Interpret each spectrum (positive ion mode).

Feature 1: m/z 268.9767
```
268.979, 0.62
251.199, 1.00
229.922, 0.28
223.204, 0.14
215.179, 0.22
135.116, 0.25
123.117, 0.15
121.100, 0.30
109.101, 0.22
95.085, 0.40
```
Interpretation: Unassigned. Elutes at 0.2 min.

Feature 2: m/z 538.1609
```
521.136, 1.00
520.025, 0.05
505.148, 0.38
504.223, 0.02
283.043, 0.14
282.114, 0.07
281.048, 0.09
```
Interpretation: Precursor loses NH3 to 521.136. Elutes at 0.6 min.

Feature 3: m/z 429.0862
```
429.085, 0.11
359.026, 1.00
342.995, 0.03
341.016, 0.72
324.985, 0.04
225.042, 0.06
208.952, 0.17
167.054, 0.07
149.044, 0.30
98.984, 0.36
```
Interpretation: Reads as siloxane background ion. (p = 0.95). Elutes at 0.8 min.

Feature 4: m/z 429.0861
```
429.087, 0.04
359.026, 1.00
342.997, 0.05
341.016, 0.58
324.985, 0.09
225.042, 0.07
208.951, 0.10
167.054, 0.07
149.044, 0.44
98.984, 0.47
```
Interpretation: Reads as siloxane background ion. (p = 0.95). Elutes at 1.9 min.

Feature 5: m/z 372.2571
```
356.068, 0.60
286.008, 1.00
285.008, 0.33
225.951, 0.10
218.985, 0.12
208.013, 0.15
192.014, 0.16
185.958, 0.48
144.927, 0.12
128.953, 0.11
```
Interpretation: Unassigned. Elutes at 3.4 min.

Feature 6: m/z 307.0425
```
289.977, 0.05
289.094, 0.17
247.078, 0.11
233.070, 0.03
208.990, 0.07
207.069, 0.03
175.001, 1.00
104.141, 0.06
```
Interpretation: Precursor loses C5H8O4 to 175.001. Formula candidates: C14H11O8+ 0.13. Elutes at 3.5 min.

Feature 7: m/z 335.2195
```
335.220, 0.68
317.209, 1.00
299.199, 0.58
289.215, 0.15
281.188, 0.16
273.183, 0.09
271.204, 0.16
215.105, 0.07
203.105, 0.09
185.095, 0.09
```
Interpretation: Tentatively bicyclo-PGE2, CCCCC1C(=O)CCC2C(CC=CCCCC(=O)O)C(=O)CC12 or a related isomer (C20H30O4, [M+H]+). (p = 0.60). Elutes at 4.0 min.
Annotated peaks: 335.220 = C20H31O4+ precursor; 317.209 = C20H29O3+ (loss of H2O); 299.199 = C20H27O2+ (loss of 2 H2O); 289.215 = C19H29O2+ (loss of CH2O2); 281.188 = C20H25O+ (loss of 3 H2O); 273.183 = C18H25O2+ (loss of C2H6O2); 271.204 = C19H27O+ (loss of CH2O2 + H2O); 203.105 = C13H15O2+
Structure candidates, most likely first: bicyclo-PGE2, CCCCC1C(=O)CCC2C(CC=CCCCC(=O)O)C(=O)CC12 as [M+H]+ 40%; PGD2 (LMFA03010004), CCCCCC(O)C=CC1C(=O)CC(O)C1CC=CCCCC(=O)O as [M+H-H2O]+ 26%; PGI2, CCCCCC(O)C=CC1C(O)CC2OC(=CCCCC(=O)O)CC21 as [M+H-H2O]+ 7%; CCCCCC(O)C=CC1C(=O)CC2OC(=O)CCCC=CCC21 as [M+H]+ 5%; none of these 22%

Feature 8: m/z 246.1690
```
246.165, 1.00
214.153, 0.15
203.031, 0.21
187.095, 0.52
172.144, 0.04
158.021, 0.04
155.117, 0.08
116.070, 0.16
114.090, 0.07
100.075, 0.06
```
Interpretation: Low-mass fragments fit 116.070 C5H10NO2+, 100.075 C5H10NO+. Elutes at 4.0 min.

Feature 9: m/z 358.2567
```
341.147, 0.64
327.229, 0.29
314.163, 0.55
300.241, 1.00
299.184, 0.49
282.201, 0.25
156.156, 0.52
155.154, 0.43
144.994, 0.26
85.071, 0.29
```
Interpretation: Precursor loses C3H9N to 299.184. Low-mass fragments fit 155.154 C9H19N2+. Elutes at 4.7 min.

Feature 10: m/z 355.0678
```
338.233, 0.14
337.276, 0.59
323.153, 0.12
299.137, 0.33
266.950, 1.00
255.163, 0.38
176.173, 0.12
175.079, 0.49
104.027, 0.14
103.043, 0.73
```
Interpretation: Reads as siloxane background ion. A better scan would help confirm this. (p = 0.93). Elutes at 4.8 min.

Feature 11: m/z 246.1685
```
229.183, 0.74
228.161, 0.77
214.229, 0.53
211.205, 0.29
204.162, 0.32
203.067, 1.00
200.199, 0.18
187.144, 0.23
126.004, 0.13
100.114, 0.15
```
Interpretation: Tentative composition C12H24NO4+. Some main peaks are unassigned, so the spectrum may be mixed. Elutes at 5.3 min.

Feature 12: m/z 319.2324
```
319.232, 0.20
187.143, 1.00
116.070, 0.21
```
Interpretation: Likely formula C14H30N4O4 ([M+H]+, ion C14H31N4O4+). (p = 0.86). Elutes at 6.0 min.
Annotated peaks: 319.232 = C14H31N4O4+ precursor; 187.143 = C9H19N2O2+; 116.070 = C5H10NO2+
Structure candidates for C14H30N4O4 [M+H]+, most likely first: COC(=O)NCCCNCCCCNCCCNC(=O)OC (in silico) 20%; none of these 80%

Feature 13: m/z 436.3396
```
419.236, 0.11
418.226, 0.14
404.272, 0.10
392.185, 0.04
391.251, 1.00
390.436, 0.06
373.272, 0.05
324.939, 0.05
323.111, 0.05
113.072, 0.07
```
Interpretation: Tentative composition C26H46NO4+. Some main peaks are unassigned, so the spectrum may be mixed. Elutes at 6.1 min.

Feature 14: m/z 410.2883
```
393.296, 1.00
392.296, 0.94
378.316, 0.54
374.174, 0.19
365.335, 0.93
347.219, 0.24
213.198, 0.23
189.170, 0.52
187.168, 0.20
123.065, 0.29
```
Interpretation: Composition C23H40NO5+; not identified further. A better scan would help confirm this. Some main peaks are unassigned, so the spectrum may be mixed. Elutes at 6.2 min.

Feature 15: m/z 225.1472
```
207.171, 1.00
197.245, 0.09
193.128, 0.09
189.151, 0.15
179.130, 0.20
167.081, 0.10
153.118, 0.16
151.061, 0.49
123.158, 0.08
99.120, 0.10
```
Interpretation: Low-mass fragments fit 167.081 C8H11N2O2+. Elutes at 6.4 min.

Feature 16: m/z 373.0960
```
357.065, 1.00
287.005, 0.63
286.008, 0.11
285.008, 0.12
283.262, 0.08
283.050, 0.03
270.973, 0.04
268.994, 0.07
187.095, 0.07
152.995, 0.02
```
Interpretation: Formula candidates: C13H17N4O9+ 0.19. Elutes at 6.5 min.

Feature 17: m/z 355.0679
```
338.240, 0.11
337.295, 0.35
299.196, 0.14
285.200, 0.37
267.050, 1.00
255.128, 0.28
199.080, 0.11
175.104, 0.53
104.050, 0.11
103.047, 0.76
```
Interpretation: Reads as siloxane background ion. A better scan would help confirm this. (p = 0.93). Elutes at 6.6 min.

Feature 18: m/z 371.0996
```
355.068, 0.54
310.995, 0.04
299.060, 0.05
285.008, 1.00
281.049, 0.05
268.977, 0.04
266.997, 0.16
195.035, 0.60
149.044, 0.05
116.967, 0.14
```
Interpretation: Reads as siloxane background ion. (p = 0.95). Elutes at 6.7 min.

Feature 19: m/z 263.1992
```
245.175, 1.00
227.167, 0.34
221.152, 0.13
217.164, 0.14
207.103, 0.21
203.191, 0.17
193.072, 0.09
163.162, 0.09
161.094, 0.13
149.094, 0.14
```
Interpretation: Composition C17H27O2+; not identified further. A better scan would help confirm this. Some main peaks are unassigned, so the spectrum may be mixed. Elutes at 6.8 min.

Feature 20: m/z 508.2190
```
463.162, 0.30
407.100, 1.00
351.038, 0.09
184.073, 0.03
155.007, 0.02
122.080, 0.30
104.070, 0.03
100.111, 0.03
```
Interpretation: Precursor loses C2H7N to 463.162. Low-mass fragments fit 122.080 C4H12NO3+. Formula candidates: C31H30N3O4+ 0.27. Elutes at 7.6 min.

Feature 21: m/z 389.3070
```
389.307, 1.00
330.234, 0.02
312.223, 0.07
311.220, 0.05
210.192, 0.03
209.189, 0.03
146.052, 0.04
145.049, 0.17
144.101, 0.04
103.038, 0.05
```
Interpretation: Precursor loses C3H9N to 330.234. Low-mass fragments fit 144.101 C7H14NO2+, 103.038 C4H7O3+. Elutes at 7.9 min.

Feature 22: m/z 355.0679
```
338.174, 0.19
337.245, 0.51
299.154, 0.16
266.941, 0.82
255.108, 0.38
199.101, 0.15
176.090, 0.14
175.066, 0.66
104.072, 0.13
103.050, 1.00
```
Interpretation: Reads as siloxane background ion. A better scan would help confirm this. (p = 0.93). Elutes at 8.0 min.

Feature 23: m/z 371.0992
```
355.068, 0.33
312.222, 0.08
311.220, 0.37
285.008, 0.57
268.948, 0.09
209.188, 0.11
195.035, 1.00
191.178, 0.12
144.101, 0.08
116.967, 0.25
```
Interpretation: Reads as siloxane background ion. (p = 0.95). Elutes at 9.0 min.

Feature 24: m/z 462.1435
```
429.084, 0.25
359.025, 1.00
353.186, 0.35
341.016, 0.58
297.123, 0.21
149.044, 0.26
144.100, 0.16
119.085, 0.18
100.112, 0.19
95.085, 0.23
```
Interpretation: Low-mass fragments fit 119.085 C9H11+, 100.112 C6H14N+, 95.085 C7H11+. Elutes at 9.0 min.

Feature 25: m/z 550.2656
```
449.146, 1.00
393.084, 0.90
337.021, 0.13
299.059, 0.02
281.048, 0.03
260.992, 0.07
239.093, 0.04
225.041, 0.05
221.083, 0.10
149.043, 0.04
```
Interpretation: Formula candidates: C25H46NO8P2+ 0.12. Elutes at 9.4 min.

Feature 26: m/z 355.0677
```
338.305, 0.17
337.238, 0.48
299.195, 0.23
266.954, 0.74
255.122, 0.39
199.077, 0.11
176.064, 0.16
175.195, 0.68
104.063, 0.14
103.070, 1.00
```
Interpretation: Reads as siloxane background ion. A better scan would help confirm this. (p = 0.93). Elutes at 9.6 min.

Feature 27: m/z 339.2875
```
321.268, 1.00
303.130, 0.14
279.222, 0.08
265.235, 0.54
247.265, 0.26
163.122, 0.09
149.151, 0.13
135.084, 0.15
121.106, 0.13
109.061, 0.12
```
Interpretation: Composition C21H39O3+; not identified further. A better scan would help confirm this. Some main peaks are unassigned, so the spectrum may be mixed. Elutes at 9.9 min.

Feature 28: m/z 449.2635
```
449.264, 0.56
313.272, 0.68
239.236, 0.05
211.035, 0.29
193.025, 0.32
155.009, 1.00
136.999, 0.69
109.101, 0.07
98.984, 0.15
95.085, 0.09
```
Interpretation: Formula candidates: C22H42O7P+ 0.56. If right, neutral C22H41O7P, [M+H]+. If C22H42O7P+: main product ions: 313.272 C19H37O3+, 239.236 C16H31O+, 211.035 C6H12O6P+, 193.025 C6H10O5P+, 155.009 C3H8O5P+, 136.999 C3H6O4P+, 109.101 C8H13+, 98.984 H4O4P+, 95.085 C7H11+. Elutes at 10.2 min.

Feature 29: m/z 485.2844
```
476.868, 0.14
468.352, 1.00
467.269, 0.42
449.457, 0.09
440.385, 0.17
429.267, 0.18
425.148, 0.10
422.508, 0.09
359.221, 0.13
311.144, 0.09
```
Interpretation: Tentative composition C27H42NaO6+. Some main peaks are unassigned, so the spectrum may be mixed. Elutes at 10.2 min.

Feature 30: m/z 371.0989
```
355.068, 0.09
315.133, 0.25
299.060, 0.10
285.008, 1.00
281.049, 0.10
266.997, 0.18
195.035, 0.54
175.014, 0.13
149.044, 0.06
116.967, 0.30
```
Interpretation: Reads as siloxane background ion. (p = 0.95). Elutes at 10.2 min.

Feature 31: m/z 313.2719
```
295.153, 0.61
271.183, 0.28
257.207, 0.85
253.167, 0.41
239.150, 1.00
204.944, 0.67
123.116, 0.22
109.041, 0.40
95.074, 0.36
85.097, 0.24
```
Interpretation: Tentative composition C19H37O3+. The call may need more than this one scan. Some main peaks are unassigned, so the spectrum may be mixed. Elutes at 10.6 min.

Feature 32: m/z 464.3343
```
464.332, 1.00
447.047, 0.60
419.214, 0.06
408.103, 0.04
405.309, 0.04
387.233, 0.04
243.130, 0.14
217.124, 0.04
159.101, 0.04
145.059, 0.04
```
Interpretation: Low-mass fragments fit 159.101 C8H15O3+, 145.059 C5H9N2O3+. Elutes at 10.7 min.

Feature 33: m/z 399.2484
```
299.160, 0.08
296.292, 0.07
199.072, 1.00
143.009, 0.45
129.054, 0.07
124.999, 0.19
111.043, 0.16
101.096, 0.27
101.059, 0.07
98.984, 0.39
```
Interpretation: Likely Tri(butoxyethyl)phosphate, CCCCOCCOP(=O)(OCCOCCCC)OCCOCCCC or a close isomer (C18H39O7P, [M+H]+). (p = 0.88). Elutes at 10.7 min.
Annotated peaks: 299.160 = C12H28O6P+; 199.072 = C6H16O5P+; 143.009 = C2H8O5P+; 129.054 = C6H9O3+; 124.999 = C2H6O4P+; 111.043 = C6H7O2+; 101.096 = C6H13O+; 101.059 = C5H9O2+; 98.984 = H4O4P+
Structure candidates for C18H39O7P [M+H]+, most likely first: Tri(butoxyethyl)phosphate, CCCCOCCOP(=O)(OCCOCCCC)OCCOCCCC 45%; none of these 55%

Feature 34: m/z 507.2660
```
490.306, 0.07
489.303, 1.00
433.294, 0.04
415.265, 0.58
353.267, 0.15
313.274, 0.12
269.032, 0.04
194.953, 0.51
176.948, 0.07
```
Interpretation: Composition C22H45NaO9P+; not identified further. A better scan would help confirm this. Elutes at 10.8 min.

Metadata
Sample origin: Mus musculus
MS platform: LTQ Orbitrap Velos Pro
Study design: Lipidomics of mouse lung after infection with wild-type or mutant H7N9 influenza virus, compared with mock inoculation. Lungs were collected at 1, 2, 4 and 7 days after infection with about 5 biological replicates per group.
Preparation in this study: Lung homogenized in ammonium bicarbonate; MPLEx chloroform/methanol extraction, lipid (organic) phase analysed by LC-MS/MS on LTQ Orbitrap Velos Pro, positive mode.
Method: lipidomics LC-MS/MS positive mode, LTQ Orbitrap Velos Pro
Time: 7 days
Material: lung
Project: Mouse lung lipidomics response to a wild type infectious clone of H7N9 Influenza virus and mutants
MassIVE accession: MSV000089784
